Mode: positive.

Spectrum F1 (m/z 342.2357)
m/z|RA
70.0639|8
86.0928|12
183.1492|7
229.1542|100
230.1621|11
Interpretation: [M+H]+ of C17H31N3O4; probably diprotin A, CCC(C)C(N)C(=O)N1CCCC1C(=O)NC(C(=O)O)C(C)CC or a near isomer. Confidence 0.88. Observed at 2.3 min.
Candidates for C17H31N3O4 [M+H]+, with the chance of each: 37% diprotin A, CCC(C)C(N)C(=O)N1CCCC1C(=O)NC(C(=O)O)C(C)CC; 6% Ile-Pro-Leu, CCC(C)C(N)C(=O)N1CCCC1C(=O)NC(CC(C)C)C(=O)O; 5% Leu-Pro-Ile, CCC(C)C(NC(=O)C1CCCN1C(=O)C(N)CC(C)C)C(=O)O; 52% other
Annotated peaks: 229.1542 C11H21N2O3+; 183.1492 C10H19N2O+; 70.0639 C4H8N+

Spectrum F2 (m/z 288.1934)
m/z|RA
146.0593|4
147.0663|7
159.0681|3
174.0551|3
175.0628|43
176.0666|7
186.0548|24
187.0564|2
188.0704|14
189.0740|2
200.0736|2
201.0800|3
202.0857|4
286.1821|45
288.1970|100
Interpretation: Best ion formula, uncertain: C18H26NO2+. Observed at 4.7 min.

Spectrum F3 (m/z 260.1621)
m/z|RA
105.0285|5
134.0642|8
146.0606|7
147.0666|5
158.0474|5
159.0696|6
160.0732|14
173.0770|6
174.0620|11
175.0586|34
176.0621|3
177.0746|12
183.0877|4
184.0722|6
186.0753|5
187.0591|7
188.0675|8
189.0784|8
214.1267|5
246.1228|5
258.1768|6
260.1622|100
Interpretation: Best ion formula, uncertain: C16H22NO2+. Observed at 7.9 min.

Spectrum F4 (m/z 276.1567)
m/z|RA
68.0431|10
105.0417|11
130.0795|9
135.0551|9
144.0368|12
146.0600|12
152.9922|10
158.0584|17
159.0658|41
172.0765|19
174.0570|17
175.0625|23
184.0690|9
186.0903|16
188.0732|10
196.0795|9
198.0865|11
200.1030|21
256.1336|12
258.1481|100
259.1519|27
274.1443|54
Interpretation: Best ion formula, uncertain: C16H22NO3+. Confidence 0.59. Observed at 2.9 min.
Annotated peaks: 258.1481 C16H20NO2+ (H2O lost); 186.0903 C12H12NO+ (C4H10O2 lost); 174.0570 C10H8NO2+; 172.0765 C11H10NO+; 158.0584 C10H8NO+; 146.0600 C9H8NO+

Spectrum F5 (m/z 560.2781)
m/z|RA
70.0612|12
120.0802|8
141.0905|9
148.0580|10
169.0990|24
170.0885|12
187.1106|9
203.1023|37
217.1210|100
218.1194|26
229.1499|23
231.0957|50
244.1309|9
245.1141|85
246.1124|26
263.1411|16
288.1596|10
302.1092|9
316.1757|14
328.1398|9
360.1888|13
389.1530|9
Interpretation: Best ion formula, uncertain: C27H38N5O8+. This scan alone may not settle the call. Confidence 0.61. Observed at 2.1 min.
Candidates for C27H37N5O8 [M+H]+, with the chance of each: 41% CC(N)C(=O)N1CCCC1C(=O)NC(Cc1ccccc1)C(=O)N1CCCC1C(=O)NC(CCC(=O)O)C(=O)O; 59% other
Annotated peaks: 302.1092 C10H16N5O6+; 288.1596 C17H22NO3+; 246.1124 C14H16NO3+; 245.1141 C10H17N2O5+; 218.1194 C13H16NO2+; 217.1210 C14H17O2+; 203.1023 C8H15N2O4+; 187.1106 C13H15O+; 169.0990 C8H13N2O2+; 141.0905 C8H13O2+; 120.0802 C8H10N+

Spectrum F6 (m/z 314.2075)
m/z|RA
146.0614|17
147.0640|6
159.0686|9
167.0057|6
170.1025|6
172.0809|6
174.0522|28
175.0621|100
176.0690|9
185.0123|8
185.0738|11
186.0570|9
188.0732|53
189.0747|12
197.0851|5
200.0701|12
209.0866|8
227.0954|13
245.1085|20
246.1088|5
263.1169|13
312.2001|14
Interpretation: Likely magnesium adduct ion: MgC16H33NOCl+. Confidence 0.64. Observed at 5.2 min.

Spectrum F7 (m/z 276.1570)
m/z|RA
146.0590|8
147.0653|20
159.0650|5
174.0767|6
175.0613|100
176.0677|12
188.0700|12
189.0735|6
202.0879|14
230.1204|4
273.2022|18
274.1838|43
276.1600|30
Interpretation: Likely formula C16H21NO3 ([M+H]+, ion C16H22NO3+). Confidence 0.88. Observed at 4.3 min.
Candidates, with the chance of each: 14% 2-heptyl-1,3-dihydroxyquinolin-4-one, CCCCCCCc1c(O)c(=O)c2ccccc2n1O as [M+H]+; 11% 1-hydroxy-2-(7-hydroxyheptyl)quinolin-1-ium-4-ol, OCCCCCCCc1cc(O)c2ccccc2[n+]1O as [M+H]+; 11% 3-hydroxy-2-(7-hydroxyheptyl)-1H-quinolin-4-one, OCCCCCCCc1nc2ccccc2c(O)c1O as [M+H]+ (in silico); 64% other
Annotated peaks: 276.1600 C16H22NO3+ (precursor); 202.0879 C12H12NO2+ (C4H10O lost); 188.0700 C11H10NO2+ (C5H12O lost); 146.0590 C9H8NO+

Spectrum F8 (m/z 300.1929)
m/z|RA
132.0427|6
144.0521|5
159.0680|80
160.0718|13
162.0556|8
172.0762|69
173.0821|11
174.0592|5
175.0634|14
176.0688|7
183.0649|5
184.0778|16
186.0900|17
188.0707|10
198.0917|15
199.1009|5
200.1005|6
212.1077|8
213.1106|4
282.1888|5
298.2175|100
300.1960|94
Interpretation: Likely formula C19H25NO2 ([M+H]+, ion C19H26NO2+). Likely class: Quinolines and derivatives. Confidence 0.96. Observed at 4.4 min.
Candidates for C19H25NO2 [M+H]+, with the chance of each: 13% 1-hydroxy-3-methyl-2-[(E)-non-2-enyl]quinolin-4-one, CCCCCCC=CCc1c(C)c(=O)c2ccccc2n1O; 10% CCCCCCCCC=Cc1cc(=O)c2ccccc2n1O (in silico); 77% other
Annotated peaks: 300.1960 C19H26NO2+ (precursor); 212.1077 C14H14NO+ (C5H12O lost); 198.0917 C13H12NO+; 188.0707 C11H10NO2+; 186.0900 C12H12NO+; 184.0778 C12H10NO+; 176.0688 C10H10NO2+; 172.0762 C11H10NO+; 162.0556 C9H8NO2+; 132.0427 C8H6NO+

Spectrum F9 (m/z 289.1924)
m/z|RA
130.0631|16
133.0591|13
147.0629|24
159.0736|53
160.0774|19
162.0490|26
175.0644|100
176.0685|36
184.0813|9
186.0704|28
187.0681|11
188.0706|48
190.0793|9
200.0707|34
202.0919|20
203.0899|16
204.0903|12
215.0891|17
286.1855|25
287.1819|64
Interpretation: Best ion formula, uncertain: C17H25N2O2+. Observed at 6.6 min.

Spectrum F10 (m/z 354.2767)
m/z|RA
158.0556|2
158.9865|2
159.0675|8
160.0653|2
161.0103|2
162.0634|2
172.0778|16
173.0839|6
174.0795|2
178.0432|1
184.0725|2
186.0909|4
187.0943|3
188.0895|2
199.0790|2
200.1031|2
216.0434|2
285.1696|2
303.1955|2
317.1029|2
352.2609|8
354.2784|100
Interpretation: Best ion formula, uncertain: C24H36NO+. This scan alone may not settle the call. Observed at 5.7 min.

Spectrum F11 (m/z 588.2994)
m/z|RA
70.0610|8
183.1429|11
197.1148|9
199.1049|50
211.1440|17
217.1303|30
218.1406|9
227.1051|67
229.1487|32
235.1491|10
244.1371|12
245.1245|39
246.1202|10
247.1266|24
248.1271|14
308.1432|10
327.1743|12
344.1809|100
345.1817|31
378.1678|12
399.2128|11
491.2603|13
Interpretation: Likely formula C29H41N5O8 ([M+H]+, ion C29H42N5O8+). This scan alone may not settle the call. Confidence 0.73. Observed at 2.6 min.
Annotated peaks: 327.1743 C12H27N2O8+; 248.1271 C14H18NO3+; 247.1266 C10H19N2O5+; 246.1202 C8H16N5O4+; 245.1245 C9H17N4O4+; 235.1491 C18H19+; 217.1303 C8H17N4O3+; 211.1440 C11H19N2O2+; 199.1049 C4H15N4O5+; 197.1148 C6H17N2O5+

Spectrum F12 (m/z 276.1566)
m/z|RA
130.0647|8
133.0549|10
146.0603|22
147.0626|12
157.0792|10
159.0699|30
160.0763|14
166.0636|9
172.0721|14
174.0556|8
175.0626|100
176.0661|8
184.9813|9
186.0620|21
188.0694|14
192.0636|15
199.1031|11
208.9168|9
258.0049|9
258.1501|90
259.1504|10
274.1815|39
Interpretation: Best ion formula, uncertain: C16H22NO3+. Confidence 0.79. Observed at 3.4 min.
Candidates for C16H21NO3 [M+H]+, with the chance of each: 8% CCCC(O)CCCc1nc2ccccc2c(O)c1O (in silico); 8% 3-hydroxy-2-(7-hydroxyheptyl)-1H-quinolin-4-one, OCCCCCCCc1nc2ccccc2c(O)c1O (in silico); 84% other
Annotated peaks: 258.1501 C16H20NO2+ (H2O lost); 192.0636 C10H10NO3+ (C6H12 lost); 188.0694 C11H10NO2+ (C5H12O lost); 174.0556 C10H8NO2+; 160.0763 C10H10NO+; 146.0603 C9H8NO+; 130.0647 C9H8N+

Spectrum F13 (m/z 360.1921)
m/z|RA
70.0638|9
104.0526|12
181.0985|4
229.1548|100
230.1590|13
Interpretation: Likely formula C16H29N3O4S ([M+H]+, ion C16H30N3O4S+). Confidence 0.91. Observed at 2.3 min.
Candidates for C16H29N3O4S [M+H]+, with the chance of each: 26% Met-Pro-Ile, CCC(C)C(NC(=O)C1CCCN1C(=O)C(N)CCSC)C(=O)O; 21% Met-Pro-Leu, CSCCC(N)C(=O)N1CCCC1C(=O)NC(CC(C)C)C(=O)O; 53% other
Annotated peaks: 229.1548 C11H21N2O3+; 104.0526 C4H10NS+; 70.0638 C4H8N+

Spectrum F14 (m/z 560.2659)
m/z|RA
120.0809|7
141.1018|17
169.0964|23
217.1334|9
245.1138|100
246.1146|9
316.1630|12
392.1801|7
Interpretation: [M+H]+ of C27H37N5O8; probably CC(N)C(=O)N1CCCC1C(=O)NC(Cc1ccccc1)C(=O)N1CCCC1C(=O)NC(CCC(=O)O)C(=O)O or a near isomer. Confidence 0.78. Observed at 2.3 min.
Candidates for C27H37N5O8 [M+H]+, with the chance of each: 78% CC(N)C(=O)N1CCCC1C(=O)NC(Cc1ccccc1)C(=O)N1CCCC1C(=O)NC(CCC(=O)O)C(=O)O; 22% other
Annotated peaks: 245.1138 C10H17N2O5+; 217.1334 C13H17N2O+; 169.0964 C8H13N2O2+; 141.1018 C7H13N2O+; 120.0809 C8H10N+

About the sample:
Organism: Pseudomonas aeruginosa
MS platform: microTOF LC
Preparation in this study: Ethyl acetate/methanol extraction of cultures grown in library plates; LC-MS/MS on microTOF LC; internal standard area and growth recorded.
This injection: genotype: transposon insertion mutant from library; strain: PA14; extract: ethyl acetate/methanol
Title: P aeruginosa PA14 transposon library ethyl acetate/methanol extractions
Tags: proteomics
